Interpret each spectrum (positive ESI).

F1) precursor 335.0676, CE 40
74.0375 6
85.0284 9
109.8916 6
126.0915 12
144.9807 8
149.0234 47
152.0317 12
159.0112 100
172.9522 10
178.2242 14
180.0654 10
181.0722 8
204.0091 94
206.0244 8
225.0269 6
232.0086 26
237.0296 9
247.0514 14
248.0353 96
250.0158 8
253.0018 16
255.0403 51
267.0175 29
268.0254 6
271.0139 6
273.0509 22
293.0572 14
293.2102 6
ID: Precursor loses C2H2O to 293.0572. Tentative composition C13H16N2NaO5S+. This scan alone may not settle the call. Estimated probability 0.70.
Candidates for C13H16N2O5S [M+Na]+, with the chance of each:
  Acetaminophen mercapturate, CC(=O)Nc1ccc(O)c(SCC(NC(C)=O)C(=O)O)c1 0.23
  not listed 0.77

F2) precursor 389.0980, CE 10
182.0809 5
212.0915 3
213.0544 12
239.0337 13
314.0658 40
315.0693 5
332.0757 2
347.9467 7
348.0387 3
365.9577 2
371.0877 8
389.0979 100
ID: Precursor loses H2O to 371.0877, C2H5NO2 to 314.0658. Formula candidates: C19H18FN2O4S+ 0.52. The first would be C19H17FN2O4S as [M+H]+. Under C19H18FN2O4S+: main product ions: 371.0877 C19H16FN2O3S+, 314.0658 C17H13FNO2S+, 213.0544 C13H9O3+, 182.0809 C9H12NO3+. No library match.

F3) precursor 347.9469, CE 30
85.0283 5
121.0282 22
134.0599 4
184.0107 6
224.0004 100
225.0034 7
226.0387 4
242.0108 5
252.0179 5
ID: By mass alone: 121.0282 C7H5O2+, 85.0283 C4H5O2+. No formula scored well. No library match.

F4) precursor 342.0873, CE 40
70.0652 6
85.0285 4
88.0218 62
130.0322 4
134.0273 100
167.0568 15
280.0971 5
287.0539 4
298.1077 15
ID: By mass alone: 167.0568 C6H7N4O2+, 70.0652 C4H8N+. Formula candidates: C12H16N5O5S+ 0.38. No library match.

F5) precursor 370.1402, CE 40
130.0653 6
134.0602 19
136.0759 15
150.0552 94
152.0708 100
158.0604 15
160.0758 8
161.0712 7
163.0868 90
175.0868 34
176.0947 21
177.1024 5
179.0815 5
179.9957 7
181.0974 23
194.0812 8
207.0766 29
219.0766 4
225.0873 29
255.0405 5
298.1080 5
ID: Fragments: 175.0868 C10H11N2O+, 163.0868 C9H11N2O+, 152.0708 C8H10NO2+, 150.0552 C8H8NO2+. Tentative composition C19H20N3O5+. Estimated probability 0.72.

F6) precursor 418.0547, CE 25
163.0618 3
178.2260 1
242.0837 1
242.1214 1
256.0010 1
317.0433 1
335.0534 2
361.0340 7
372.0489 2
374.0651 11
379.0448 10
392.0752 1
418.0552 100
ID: Precursor loses CO2 to 374.0651, CH2O2 to 372.0489. No formula scored well. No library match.

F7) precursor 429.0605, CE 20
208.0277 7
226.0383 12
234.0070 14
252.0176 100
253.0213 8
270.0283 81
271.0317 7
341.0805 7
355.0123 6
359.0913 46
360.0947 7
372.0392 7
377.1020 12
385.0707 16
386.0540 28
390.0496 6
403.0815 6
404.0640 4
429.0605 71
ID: Precursor loses HNCO to 386.0540, CO2 to 385.0707. No formula scored well. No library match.

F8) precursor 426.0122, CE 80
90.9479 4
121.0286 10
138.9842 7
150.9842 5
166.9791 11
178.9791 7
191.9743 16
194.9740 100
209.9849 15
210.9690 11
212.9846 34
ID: Likely inorganic or metal-containing ion. Estimated probability 0.80.

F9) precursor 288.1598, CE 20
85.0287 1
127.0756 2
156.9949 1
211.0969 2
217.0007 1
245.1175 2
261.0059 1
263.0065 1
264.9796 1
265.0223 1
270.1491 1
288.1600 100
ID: Precursor loses H2O to 270.1491. Main product ions: 245.1175 C15H17O3+, 127.0756 C7H11O2+. Tentative composition C17H22NO3+.

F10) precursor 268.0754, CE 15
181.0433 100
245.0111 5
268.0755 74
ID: Tentatively COc1ccc2nc(SCC(N)C(=O)O)[nH]c2c1 (C11H13N3O3S, [M+H]+). Estimated probability 0.70.
Candidates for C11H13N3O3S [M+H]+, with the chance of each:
  COc1ccc2nc(SCC(N)C(=O)O)[nH]c2c1 0.70
  not listed 0.30

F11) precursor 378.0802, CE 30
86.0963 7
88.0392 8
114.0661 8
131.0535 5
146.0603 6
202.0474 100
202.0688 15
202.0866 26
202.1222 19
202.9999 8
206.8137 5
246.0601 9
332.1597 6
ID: Precursor loses C6H8O6 to 202.0474. By mass alone: 114.0661 C4H8N3O+, 88.0392 C3H6NO2+, 86.0963 C5H12N+. No formula scored well. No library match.

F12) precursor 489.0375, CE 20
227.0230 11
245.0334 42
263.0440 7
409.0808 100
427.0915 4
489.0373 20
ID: Precursor loses SO3 to 409.0808. Formula candidates: C15H21O14S2+ 0.12. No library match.

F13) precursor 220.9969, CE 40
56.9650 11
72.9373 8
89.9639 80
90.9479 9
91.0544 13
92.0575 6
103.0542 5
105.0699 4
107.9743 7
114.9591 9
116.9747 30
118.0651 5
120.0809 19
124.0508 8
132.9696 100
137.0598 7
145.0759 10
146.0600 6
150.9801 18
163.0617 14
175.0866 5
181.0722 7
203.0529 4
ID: Likely inorganic or metal-containing ion. Estimated probability 0.80.

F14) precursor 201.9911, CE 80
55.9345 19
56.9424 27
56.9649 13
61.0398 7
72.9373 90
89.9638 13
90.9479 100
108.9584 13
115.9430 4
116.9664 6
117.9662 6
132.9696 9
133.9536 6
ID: Likely inorganic or metal-containing ion. Estimated probability 0.80.

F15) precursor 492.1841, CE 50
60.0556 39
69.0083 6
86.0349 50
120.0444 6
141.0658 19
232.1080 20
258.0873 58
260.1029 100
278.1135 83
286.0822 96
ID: By mass alone: 141.0658 C6H9N2O2+, 69.0083 C2HN2O+. Formula candidates: C20H26N7O8+ 0.13. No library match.

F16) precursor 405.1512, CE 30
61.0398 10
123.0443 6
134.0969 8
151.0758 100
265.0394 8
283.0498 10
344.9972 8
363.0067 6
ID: By mass alone: 151.0758 C9H11O2+, 134.0969 C9H12N+, 123.0443 C7H7O2+. No formula scored well. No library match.

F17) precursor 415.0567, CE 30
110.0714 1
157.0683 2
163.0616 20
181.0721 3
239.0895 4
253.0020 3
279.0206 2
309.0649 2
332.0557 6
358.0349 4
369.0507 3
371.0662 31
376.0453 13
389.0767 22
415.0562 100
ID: Precursor loses CO2 to 371.0662, CH2O2 to 369.0507. No formula scored well. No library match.

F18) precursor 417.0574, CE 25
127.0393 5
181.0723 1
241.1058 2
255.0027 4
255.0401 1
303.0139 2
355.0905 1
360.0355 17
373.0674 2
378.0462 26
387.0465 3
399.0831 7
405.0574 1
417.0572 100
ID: Precursor loses CH2O to 387.0465. By mass alone: 127.0393 C6H7O3+. Formula candidates: C10H19N4O10P2+ 0.13. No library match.

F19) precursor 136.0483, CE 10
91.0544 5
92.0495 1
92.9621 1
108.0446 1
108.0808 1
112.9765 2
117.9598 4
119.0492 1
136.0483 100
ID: No formula scored well. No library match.

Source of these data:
Study organism: Homo sapiens
Dataset: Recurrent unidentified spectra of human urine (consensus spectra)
